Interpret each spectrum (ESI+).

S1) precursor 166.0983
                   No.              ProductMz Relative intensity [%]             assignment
                     1               124.0865                   26.1 C6H10N3+ loss of C2H2O
                     2               148.0930                   11.2
                     3               166.0959                  100.0 C8H12N3O+ (precursor)
ID: Tentative composition C8H12N3O+. A better scan would help confirm this. Elutes at 2.9 min.

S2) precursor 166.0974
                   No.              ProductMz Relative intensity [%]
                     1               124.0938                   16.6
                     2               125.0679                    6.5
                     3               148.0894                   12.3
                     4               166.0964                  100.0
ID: Tentative composition C8H12N3O+. A better scan would help confirm this. Elutes at 2.9 min.

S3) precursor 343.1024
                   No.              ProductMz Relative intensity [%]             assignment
                     1               137.0593                   18.1              C8H9O2+
                     2               155.0717                    6.8
                     3               163.0775                    9.1
                     4               181.0500                  100.0 C9H9O4+ loss of C6H10O5
                     5               182.0559                    9.7
                     6               279.0959                    7.0
                     7               295.1315                    8.0
                     8               297.1140                   17.3
                     9               325.0955                   11.7
                    10               343.0981                   13.6 C15H19O9+ (precursor)
ID: C15H19O9+; most likely C15H18O9 as [M+H]+. No structure assigned. Elutes at 2.2 min.

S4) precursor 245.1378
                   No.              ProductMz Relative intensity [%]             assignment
                     1                97.1020                    4.6 C7H13+ loss of C5H8O5
                     2               111.0413                    1.9
                     3               125.0971                   11.3 C8H13O+ loss of C4H8O4
                     4               171.1019                    4.8 C9H15O3+ loss of C3H6O2
                     5               180.1147                    1.8
                     6               189.1128                   13.1 C9H17O4+ loss of C3H4O
                     7               209.1535                    3.0
                     8               227.1280                   18.8 C12H19O4+ loss of H2O
                     9               228.1306                    4.4
                    10               245.1378                  100.0 C12H21O5+ (precursor)
ID: The ion is C12H21O5+. Elutes at 2.3 min.

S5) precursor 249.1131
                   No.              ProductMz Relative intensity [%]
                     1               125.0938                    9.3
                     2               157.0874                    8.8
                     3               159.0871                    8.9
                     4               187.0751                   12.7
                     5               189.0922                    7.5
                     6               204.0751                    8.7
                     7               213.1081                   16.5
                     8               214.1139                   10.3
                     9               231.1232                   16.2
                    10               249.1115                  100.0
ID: Tentative composition C14H17O4+. A better scan would help confirm this. Elutes at 2.2 min.

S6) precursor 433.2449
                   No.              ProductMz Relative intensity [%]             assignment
                     1               125.0986                   16.7
                     2               171.1013                    8.0             C9H15O3+
                     3               189.1136                   22.9
                     4               227.1287                  100.0            C12H19O4+
                     5               228.1294                    7.4
                     6               245.1376                   81.4 C12H21O5+ loss of C9H16O4
                     7               246.1378                    8.3
                     8               397.2278                   11.6
                     9               415.2329                   56.9 C21H35O8+ loss of H2O
                    10               416.2331                   27.9
ID: Tentative composition C21H37O9+. Elutes at 2.5 min.

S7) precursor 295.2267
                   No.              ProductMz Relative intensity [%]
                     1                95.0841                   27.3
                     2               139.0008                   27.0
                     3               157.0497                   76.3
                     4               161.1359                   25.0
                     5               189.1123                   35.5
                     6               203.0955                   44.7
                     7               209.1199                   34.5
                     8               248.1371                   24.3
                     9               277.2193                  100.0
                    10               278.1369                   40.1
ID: Tentative composition C18H31O3+. Some main peaks are unassigned, so the spectrum may be mixed. Elutes at 2.4 min.

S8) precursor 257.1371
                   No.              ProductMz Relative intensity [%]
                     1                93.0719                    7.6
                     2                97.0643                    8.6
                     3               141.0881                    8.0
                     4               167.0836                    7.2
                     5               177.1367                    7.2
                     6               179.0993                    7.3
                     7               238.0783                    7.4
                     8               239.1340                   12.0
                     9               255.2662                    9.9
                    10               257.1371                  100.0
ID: Tentative composition C13H21O5+. A better scan would help confirm this. Elutes at 2.3 min.

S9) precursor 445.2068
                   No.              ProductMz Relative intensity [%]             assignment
                     1               111.0455                    9.0
                     2               159.1166                    5.7              C12H15+
                     3               182.0626                    7.1
                     4               187.1111                    8.7             C13H15O+
                     5               189.0903                    6.9            C12H13O2+
                     6               215.1225                   11.2
                     7               229.1156                    8.1
                     8               247.1344                   31.2 C15H19O3+ loss of C6H14O7
                     9               265.1422                  100.0 C15H21O4+ loss of C6H12O6
                    10               266.1488                   13.0
ID: C21H33O10+; most likely C21H32O10 as [M+H]+. No structure assigned. Elutes at 2.2 min.
Candidates for C21H32O10 [M+H]+, with the chance of each: dihydrophaseic acid 4-O-glucoside, CC(C=CC1(O)C2(C)COC1(C)CC(OC1OC(CO)C(O)C(O)C1O)C2)=CC(=O)O, p=0.19 | not listed, p=0.81

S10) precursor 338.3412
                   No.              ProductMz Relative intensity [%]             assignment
                     1                95.0843                    1.7               C7H11+
                     2                97.0997                    2.0
                     3               109.1000                    1.7               C8H13+
                     4               114.0903                    1.7             C6H12NO+
                     5               149.1312                    1.5 C11H17+ loss of C11H27NO
                     6               254.2460                    1.6 C16H32NO+ loss of C6H12
                     7               303.3020                    5.2 C22H39+ loss of H2O + NH3
                     8               321.3131                   14.6 C22H41O+ loss of NH3
                     9               322.3168                    3.5
                    10               338.3401                  100.0 C22H44NO+ (precursor)
ID: Tentatively the lipid FA 22:1 amide (C22H43NO, [M+H]+). Elutes at 3.5 min.

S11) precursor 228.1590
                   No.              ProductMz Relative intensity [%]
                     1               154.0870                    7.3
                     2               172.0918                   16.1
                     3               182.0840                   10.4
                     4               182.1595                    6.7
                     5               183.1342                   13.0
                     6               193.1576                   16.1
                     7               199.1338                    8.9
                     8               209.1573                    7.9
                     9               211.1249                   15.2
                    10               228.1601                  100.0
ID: Tentative composition C12H22NO3+. A better scan would help confirm this. Elutes at 2.5 min.

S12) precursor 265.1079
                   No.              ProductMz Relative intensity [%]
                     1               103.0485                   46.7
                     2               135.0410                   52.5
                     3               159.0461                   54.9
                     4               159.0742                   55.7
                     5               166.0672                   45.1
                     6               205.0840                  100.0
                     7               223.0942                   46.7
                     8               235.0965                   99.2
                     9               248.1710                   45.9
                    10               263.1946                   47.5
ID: Tentative composition C14H17O5+. Elutes at 2.4 min.

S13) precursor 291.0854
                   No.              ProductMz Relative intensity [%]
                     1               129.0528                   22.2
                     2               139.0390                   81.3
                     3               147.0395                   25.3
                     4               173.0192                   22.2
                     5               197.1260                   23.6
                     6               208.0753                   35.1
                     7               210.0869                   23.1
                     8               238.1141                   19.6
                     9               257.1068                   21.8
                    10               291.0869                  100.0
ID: C15H15O6+; most likely C15H14O6 as [M+H]+. No structure assigned. Elutes at 2.1 min.

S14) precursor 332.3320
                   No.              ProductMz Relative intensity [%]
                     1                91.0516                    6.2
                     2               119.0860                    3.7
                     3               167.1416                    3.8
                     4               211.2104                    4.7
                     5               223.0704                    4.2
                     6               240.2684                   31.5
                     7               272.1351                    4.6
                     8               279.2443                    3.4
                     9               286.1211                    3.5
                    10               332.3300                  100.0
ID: [M]+ of C23H42N; a weak lead is Benzyl-dimethyl-tetradecylammonium, CCCCCCCCCCCCCC[N+](C)(C)Cc1ccccc1 or something close to it. Elutes at 2.7 min.

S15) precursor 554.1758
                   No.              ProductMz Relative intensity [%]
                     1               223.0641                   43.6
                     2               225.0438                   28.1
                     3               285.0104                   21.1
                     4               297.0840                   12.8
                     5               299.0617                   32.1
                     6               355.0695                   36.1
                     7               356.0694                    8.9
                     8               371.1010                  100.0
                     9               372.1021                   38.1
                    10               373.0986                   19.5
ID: Reads as siloxane background ion. Elutes at 3.1 min.

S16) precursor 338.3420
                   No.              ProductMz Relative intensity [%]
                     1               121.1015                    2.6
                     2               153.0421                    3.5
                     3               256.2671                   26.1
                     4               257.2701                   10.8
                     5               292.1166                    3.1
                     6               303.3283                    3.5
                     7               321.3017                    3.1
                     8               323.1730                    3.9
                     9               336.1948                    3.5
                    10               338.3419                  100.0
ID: The ion is C22H44NO+. A better scan would help confirm this. Elutes at 3.4 min.

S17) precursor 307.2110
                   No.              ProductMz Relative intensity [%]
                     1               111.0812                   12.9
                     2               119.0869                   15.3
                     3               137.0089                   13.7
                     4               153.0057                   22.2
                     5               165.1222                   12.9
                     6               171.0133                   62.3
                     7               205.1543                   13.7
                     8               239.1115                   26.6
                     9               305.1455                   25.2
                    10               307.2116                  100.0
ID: Low-mass fragments fit 111.0812 C7H11O+. Elutes at 2.4 min.

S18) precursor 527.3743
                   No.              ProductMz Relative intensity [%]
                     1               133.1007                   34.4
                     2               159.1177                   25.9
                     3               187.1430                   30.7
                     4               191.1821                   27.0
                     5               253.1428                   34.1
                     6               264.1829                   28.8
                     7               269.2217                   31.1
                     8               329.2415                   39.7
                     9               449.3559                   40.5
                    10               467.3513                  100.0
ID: Tentative composition C33H51O5+. A better scan would help confirm this. Some main peaks are unassigned, so the spectrum may be mixed. Elutes at 3.2 min.

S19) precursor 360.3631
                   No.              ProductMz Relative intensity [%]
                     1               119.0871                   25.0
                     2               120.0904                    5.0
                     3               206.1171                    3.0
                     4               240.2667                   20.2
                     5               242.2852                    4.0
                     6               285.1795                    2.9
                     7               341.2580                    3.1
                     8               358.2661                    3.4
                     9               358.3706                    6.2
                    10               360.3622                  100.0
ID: The ion is C25H46N+. Elutes at 2.8 min.

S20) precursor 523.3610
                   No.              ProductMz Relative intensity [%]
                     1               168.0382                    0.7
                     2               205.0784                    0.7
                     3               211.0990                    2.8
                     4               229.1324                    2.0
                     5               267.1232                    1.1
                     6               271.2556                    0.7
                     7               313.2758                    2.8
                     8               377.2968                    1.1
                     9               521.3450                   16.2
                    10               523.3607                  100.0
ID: Tentative composition C28H52NaO7+. Another ion of the same compound would help confirm this. Elutes at 3.2 min.

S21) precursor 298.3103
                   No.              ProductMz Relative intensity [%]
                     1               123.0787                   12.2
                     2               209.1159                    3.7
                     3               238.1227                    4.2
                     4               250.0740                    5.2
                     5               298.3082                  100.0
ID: Tentative composition C19H40NO+. A better scan would help confirm this. Elutes at 3.3 min.

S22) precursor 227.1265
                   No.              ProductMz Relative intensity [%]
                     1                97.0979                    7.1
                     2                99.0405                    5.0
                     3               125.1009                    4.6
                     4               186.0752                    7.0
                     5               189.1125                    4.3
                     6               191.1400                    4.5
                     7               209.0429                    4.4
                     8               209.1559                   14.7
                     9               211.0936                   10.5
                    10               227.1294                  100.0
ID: Tentative composition C12H19O4+. This spectrum alone may not be enough to confirm it. Elutes at 2.3 min.

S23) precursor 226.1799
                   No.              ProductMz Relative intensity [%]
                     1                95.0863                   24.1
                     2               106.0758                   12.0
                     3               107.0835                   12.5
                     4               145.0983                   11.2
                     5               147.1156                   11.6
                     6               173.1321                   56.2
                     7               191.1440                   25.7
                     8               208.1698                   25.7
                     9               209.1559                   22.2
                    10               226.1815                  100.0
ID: C13H24NO2+; most likely C13H23NO2 as [M+H]+. No structure assigned. Elutes at 3.1 min.

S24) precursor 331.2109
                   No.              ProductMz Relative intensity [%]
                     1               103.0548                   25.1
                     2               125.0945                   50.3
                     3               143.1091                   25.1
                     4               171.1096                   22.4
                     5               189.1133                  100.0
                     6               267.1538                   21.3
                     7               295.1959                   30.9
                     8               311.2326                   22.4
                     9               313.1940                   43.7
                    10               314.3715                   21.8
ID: Low-mass fragments fit 103.0548 C8H7+. Elutes at 2.5 min.

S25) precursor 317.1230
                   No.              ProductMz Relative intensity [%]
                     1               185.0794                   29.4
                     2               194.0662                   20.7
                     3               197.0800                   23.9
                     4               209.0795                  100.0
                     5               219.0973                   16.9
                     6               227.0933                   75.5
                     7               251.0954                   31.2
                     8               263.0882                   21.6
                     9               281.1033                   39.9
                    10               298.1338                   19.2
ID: Tentative composition C14H21O8+. Elutes at 2.2 min.

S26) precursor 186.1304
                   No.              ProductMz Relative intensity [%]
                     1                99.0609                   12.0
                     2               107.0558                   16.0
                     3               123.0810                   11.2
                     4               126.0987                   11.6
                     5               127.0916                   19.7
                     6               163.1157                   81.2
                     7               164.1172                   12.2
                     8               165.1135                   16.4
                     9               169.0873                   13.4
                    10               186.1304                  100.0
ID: Unassigned. Elutes at 2.2 min.

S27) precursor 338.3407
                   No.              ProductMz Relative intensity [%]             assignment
                     1               114.0942                    3.8
                     2               149.0667                    5.5
                     3               168.0342                    5.4
                     4               169.0418                    3.4
                     5               240.0937                    3.3
                     6               256.2630                   33.2 C16H34NO+ loss of C6H10
                     7               257.2658                    4.3
                     8               296.1580                    3.7
                     9               321.3207                    3.2
                    10               338.3430                  100.0 C22H44NO+ (precursor)
ID: C22H44NO+; most likely C22H43NO as [M+H]+. No structure assigned. Class: Fatty Acyls. A better scan would help confirm this. Elutes at 3.4 min.

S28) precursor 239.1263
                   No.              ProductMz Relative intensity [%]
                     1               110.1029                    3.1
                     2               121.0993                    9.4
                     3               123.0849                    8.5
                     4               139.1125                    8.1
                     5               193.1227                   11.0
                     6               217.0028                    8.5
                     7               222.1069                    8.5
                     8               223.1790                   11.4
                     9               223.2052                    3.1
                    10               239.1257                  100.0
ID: Tentative composition C13H19O4+. A better scan would help confirm this. Elutes at 2.5 min.

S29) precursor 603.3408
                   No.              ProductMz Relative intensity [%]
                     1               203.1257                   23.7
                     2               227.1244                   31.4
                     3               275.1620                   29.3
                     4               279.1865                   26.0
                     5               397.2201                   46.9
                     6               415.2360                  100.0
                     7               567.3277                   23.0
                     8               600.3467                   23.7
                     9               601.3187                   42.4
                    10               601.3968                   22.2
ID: Tentative composition C30H51O12+. A better scan would help confirm this. Some main peaks are unassigned, so the spectrum may be mixed. Elutes at 2.6 min.

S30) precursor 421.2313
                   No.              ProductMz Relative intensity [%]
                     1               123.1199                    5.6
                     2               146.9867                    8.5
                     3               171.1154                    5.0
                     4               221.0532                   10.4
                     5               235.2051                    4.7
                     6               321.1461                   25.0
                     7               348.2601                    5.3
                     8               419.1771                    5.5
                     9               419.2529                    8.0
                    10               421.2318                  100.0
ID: The ion is C18H39NaO7P+. Elutes at 2.8 min.

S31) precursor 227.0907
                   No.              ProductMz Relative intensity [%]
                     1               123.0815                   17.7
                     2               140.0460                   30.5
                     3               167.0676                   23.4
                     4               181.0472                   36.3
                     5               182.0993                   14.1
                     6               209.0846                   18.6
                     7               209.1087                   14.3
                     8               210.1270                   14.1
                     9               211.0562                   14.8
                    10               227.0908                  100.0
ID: Tentative composition C11H15O5+. A better scan would help confirm this. Elutes at 2.2 min.

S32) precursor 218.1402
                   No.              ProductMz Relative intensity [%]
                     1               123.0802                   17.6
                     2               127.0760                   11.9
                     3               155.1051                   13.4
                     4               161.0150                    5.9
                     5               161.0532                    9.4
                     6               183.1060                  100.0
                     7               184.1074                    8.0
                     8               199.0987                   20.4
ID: Tentative composition C10H20NO4+. A better scan would help confirm this. Elutes at 2.1 min.

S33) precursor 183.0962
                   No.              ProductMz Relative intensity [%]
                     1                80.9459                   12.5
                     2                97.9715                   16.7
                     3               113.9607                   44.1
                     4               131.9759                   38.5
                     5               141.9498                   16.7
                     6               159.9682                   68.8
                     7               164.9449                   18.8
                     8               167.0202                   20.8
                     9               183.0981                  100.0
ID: Reads as inorganic or metal-containing ion. A better scan would help confirm this. Elutes at 1.9 min.

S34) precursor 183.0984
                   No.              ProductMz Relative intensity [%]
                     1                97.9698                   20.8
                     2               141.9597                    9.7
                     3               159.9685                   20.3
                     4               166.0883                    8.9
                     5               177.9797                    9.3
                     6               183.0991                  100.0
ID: Reads as inorganic or metal-containing ion. A better scan would help confirm this. Elutes at 2.0 min.

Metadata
Instrument: maXis
Run type: blank
Data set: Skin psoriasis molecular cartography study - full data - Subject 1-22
